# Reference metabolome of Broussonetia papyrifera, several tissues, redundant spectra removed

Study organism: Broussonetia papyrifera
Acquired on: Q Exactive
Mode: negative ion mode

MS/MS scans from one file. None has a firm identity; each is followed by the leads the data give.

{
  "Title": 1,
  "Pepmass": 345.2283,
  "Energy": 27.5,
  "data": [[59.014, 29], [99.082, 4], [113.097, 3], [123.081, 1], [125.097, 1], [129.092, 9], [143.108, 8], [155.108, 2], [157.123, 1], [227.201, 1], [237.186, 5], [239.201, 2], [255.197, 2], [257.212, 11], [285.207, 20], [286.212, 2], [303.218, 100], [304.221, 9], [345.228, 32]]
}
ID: Ion formula C18H33O6-; adduct and structure open.

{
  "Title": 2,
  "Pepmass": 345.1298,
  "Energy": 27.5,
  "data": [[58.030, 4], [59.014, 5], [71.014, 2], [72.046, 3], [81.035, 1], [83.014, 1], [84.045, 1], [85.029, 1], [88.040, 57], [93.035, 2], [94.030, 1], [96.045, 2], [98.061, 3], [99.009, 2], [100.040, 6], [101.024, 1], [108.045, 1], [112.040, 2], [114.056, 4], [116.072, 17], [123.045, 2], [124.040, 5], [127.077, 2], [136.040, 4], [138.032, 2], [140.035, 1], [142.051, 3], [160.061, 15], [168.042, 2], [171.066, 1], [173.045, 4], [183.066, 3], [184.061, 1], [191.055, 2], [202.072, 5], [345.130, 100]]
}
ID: Fragments with one fitting formula: 116.072 C5H10NO2-, 114.056 C5H8NO2-, 100.040 C4H6NO2-, 98.061 C5H8NO-, 88.040 C3H6NO2-, 72.046 C3H6NO-, 59.014 C2H3O2-, 58.030 C2H4NO-. Formula candidates: C14H21N2O8-, score 0.26. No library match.

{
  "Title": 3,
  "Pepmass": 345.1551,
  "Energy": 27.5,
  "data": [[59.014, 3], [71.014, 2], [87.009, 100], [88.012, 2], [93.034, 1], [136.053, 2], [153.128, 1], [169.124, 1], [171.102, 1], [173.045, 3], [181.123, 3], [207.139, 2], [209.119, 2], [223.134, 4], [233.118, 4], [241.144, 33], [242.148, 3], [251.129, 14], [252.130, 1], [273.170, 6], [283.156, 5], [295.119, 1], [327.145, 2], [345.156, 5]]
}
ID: Tentative composition C16H25O8-. Confidence 0.89.
Fragment ions: 345.156 = precursor; 283.156 = C15H23O5- (CH2O3 lost); 223.134 = C13H19O3-; 87.009 = C3H3O3-
Chance of each structure for C16H26O8 [M-H]-: 2-acetyloxy-3-butylheptane-1,2,3-tricarboxylic acid, CCCCC(CCCC)(C(=O)O)C(CC(=O)O)(OC(C)=O)C(=O)O 0.08; CCCCC(CC)COC(=O)CC(O)(CC(=O)O)C(=O)OC(C)=O 0.08; 3-butanoyl-2-hydroxynonane-1,2,3-tricarboxylic acid, CCCCCCC(C(=O)O)(C(=O)CCC)C(O)(CC(=O)O)C(=O)O 0.07; other 0.77
